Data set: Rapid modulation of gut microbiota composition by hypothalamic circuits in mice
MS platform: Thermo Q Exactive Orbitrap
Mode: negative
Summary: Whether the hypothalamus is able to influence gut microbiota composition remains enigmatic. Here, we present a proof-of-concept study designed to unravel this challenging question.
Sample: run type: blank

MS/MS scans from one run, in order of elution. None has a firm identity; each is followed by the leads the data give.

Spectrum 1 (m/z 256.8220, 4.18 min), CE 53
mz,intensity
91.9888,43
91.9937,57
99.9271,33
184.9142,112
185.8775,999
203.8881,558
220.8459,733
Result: Likely inorganic or metal-containing ion. Estimated probability 0.80.

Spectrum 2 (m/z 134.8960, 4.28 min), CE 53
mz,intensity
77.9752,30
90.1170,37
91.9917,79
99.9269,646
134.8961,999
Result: Likely inorganic or metal-containing ion. Estimated probability 0.65. The spectrum may be mixed.

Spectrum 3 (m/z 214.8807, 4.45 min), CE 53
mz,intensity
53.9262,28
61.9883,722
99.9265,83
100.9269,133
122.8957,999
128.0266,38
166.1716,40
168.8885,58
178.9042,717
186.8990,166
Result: Likely inorganic or metal-containing ion. Estimated probability 0.80.

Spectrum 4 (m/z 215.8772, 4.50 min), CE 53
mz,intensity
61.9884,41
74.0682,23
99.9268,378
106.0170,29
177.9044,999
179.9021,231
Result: Likely inorganic or metal-containing ion. Estimated probability 0.80.

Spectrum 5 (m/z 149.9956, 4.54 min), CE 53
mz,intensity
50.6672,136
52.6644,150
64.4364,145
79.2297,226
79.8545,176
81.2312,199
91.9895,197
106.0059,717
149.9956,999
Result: Ion formula probably C3H5NO4P-.

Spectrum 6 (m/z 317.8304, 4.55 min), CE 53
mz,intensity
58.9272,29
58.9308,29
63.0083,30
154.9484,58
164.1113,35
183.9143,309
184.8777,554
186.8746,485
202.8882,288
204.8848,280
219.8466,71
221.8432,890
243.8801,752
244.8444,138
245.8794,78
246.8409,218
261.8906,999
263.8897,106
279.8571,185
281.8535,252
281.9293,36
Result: Likely inorganic or metal-containing ion. Estimated probability 0.80.

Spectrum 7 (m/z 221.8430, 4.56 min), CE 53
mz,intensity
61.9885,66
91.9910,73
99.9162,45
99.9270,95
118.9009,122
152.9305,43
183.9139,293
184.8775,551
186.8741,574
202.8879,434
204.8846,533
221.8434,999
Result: Likely inorganic or metal-containing ion. Estimated probability 0.80.

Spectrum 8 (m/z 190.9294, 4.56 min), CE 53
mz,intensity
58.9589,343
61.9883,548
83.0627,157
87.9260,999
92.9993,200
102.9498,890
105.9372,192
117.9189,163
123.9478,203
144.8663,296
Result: Likely inorganic or metal-containing ion. Estimated probability 0.80.

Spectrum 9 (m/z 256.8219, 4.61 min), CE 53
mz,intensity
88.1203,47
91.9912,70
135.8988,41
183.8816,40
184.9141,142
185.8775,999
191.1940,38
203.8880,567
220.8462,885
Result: Likely inorganic or metal-containing ion. Estimated probability 0.80.

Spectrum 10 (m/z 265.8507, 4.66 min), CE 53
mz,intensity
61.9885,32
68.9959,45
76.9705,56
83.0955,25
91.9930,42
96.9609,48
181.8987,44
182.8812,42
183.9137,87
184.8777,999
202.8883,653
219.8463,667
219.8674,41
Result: Likely inorganic or metal-containing ion. Estimated probability 0.80.

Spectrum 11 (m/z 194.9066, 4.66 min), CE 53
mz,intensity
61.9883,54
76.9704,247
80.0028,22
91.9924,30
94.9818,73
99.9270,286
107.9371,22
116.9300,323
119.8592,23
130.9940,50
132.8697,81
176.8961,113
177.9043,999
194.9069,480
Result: Likely inorganic or metal-containing ion. Estimated probability 0.80.

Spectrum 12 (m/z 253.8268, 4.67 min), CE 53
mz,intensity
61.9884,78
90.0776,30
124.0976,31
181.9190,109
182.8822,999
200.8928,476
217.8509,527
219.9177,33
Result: Likely inorganic or metal-containing ion. Estimated probability 0.80.

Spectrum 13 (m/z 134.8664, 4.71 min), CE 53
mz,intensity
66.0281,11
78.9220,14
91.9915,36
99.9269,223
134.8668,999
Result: Likely inorganic or metal-containing ion. Estimated probability 0.65.

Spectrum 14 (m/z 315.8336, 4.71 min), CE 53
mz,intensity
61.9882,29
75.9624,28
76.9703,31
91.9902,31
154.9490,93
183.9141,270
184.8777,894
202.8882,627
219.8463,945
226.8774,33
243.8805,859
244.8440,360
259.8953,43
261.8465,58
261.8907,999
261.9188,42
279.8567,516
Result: Likely inorganic or metal-containing ion. Estimated probability 0.80.

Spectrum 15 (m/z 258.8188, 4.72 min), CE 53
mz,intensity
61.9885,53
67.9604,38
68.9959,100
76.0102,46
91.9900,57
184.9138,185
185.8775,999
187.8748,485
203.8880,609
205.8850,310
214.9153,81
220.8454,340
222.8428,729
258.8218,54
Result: Likely inorganic or metal-containing ion. Estimated probability 0.80.

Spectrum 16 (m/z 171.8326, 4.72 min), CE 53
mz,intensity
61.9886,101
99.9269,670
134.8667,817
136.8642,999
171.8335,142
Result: Likely inorganic or metal-containing ion. Estimated probability 0.80.

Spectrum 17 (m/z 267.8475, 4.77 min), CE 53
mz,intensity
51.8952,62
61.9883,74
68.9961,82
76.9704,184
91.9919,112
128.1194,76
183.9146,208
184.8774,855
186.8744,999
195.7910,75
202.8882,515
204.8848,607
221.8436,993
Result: Likely inorganic or metal-containing ion. Estimated probability 0.80.

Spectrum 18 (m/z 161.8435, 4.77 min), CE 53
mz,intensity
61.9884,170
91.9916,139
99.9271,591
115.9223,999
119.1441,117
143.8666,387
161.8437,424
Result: Likely inorganic or metal-containing ion. Estimated probability 0.80.

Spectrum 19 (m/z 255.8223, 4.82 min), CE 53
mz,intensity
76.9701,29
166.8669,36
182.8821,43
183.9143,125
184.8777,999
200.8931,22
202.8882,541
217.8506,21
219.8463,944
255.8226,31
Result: Likely inorganic or metal-containing ion. Estimated probability 0.80.
